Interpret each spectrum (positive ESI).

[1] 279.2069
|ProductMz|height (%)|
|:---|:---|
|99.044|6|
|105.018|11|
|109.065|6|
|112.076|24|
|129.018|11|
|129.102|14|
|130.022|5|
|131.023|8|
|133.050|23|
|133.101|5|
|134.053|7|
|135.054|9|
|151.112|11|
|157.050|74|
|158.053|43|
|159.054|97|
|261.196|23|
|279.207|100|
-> Mass differences fit H2O to 261.196. Low-mass fragments fit 151.112 C10H15O+, 129.102 C6H13N2O+, 112.076 C6H10NO+. Elutes at 413 s.

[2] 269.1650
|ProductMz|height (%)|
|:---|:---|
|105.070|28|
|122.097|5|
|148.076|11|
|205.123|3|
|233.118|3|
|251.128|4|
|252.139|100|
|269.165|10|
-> Tentatively 2-(2-aminoethyl)-N-(2-phenylethyl)benzamide, NCCc1ccccc1C(=O)NCCc1ccccc1 or a related isomer (C17H20N2O, [M+H]+). Elutes at 329 s.
Chance of each structure for C17H20N2O [M+H]+: 32% 2-(2-aminoethyl)-N-(2-phenylethyl)benzamide, NCCc1ccccc1C(=O)NCCc1ccccc1; 4% 2-[2-(aminomethyl)phenyl]-N-(2-phenylethyl)acetamide, NCc1ccccc1CC(=O)NCCc1ccccc1; 64% not listed

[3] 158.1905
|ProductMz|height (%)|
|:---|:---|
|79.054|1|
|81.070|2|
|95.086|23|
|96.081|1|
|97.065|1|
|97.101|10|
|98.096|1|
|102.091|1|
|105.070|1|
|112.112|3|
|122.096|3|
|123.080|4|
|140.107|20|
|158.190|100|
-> No annotation. Elutes at 384 s.

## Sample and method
Source given for the study: environmental samples
MS platform: Q Exactive
Study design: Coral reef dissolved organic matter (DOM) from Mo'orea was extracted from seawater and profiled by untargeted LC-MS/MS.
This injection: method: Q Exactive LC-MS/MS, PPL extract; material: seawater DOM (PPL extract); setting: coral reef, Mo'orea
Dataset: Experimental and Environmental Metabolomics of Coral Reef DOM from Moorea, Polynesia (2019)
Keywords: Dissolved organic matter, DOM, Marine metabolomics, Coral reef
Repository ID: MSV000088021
